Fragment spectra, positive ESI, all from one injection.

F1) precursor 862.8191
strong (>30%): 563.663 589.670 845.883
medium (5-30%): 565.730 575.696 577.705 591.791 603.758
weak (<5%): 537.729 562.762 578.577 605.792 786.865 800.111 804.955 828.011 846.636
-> Tentative composition C55H108NO5+. RT 72.5 min.

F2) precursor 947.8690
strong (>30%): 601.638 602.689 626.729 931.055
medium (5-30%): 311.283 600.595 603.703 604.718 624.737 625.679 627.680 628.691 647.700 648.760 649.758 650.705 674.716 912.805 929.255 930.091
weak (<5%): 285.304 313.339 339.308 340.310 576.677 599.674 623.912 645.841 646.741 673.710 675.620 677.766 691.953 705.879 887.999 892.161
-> Tentative composition C59H115N2O6+. This ion alone may not settle the call. RT 72.7 min.

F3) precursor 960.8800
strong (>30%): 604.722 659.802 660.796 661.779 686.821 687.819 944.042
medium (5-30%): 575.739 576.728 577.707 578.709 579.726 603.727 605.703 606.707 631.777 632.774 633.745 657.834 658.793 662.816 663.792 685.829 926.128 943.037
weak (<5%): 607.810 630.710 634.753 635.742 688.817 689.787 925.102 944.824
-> Tentative composition C61H116NO6+. What was isolated is the M+2 isotope of that ion. RT 72.7 min.

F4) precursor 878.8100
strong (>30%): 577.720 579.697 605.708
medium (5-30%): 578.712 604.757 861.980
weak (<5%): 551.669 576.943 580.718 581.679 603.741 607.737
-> Tentative composition C55H108NO6+. This scan alone may not settle the call. RT 72.8 min.

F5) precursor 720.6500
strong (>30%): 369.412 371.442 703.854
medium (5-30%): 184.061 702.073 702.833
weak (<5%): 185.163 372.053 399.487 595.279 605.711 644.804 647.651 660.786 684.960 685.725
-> Tentative composition C45H86NO5+. This scan alone may not settle the call. RT 72.8 min.

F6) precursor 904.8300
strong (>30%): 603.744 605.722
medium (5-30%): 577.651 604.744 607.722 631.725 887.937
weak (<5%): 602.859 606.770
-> Tentative composition C57H110NO6+. RT 72.9 min.

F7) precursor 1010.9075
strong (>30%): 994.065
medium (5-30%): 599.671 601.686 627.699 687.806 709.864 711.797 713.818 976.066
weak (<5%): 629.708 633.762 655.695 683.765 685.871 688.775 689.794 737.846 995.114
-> Tentative composition C65H120NO6+. Some main peaks are unassigned, so the spectrum may be mixed. RT 72.9 min.

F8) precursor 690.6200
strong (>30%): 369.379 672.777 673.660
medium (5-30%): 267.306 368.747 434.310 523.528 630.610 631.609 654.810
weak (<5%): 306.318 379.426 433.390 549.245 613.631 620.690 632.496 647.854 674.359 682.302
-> Tentative composition C47H80NO2+. This scan alone may not settle the call. RT 73.0 min.

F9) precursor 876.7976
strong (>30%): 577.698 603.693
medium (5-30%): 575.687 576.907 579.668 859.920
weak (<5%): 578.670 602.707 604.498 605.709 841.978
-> Ion formula C55H106NO6+; adduct and structure open. This scan alone may not settle the call. RT 73.1 min.

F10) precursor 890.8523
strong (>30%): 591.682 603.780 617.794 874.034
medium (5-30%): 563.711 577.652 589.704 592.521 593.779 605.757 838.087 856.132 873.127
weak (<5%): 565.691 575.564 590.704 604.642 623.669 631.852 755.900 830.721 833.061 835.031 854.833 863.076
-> Tentative composition C57H112NO5+. RT 73.1 min.

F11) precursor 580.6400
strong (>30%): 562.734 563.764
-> Tentative composition C39H82NO+. RT 73.2 min.

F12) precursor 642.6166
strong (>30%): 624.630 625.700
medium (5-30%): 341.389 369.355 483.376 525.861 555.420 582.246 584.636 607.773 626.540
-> Tentative composition C43H80NO2+. RT 73.4 min.

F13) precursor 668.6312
strong (>30%): 369.396 650.648 651.624
medium (5-30%): 370.405 [C24H52NO+]
weak (<5%): 220.228 271.320 295.359 366.376 401.446 409.426 447.531 497.522 508.046 511.625 519.833 535.650 558.350 567.112 584.380 593.406 609.719 633.649 652.647
-> Tentative composition C45H82NO2+. RT 73.5 min.

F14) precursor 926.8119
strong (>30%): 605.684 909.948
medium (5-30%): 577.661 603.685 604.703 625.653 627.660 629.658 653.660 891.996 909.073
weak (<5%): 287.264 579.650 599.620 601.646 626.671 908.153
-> Ion formula C59H108NO6+; adduct and structure open. This scan alone may not settle the call. RT 73.6 min.

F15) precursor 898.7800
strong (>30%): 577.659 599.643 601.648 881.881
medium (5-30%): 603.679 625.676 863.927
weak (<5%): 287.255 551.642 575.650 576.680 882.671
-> Tentative composition C55H105NNaO6+. This ion alone may not settle the call. RT 73.6 min.

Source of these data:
Source: Mus musculus; MERS coronavirus
Instrument: LTQ Orbitrap Velos
Preparation in this study: MPLEx chloroform/methanol extraction of lung homogenate; lipid (organic) phase analysed by LC-MS/MS on an LTQ Orbitrap Velos, positive mode, HSS T3 column.
Sample metadata: time: day 4; method: lipidomics LC-MS/MS positive mode, LTQ Orbitrap Velos, HSS T3; material: lung; treatment: icMERS-CoV MA1 infection, 5x10^6 pfu; dose: 5x10^6 pfu; strain: C57BL/6J-hDPP4
Title: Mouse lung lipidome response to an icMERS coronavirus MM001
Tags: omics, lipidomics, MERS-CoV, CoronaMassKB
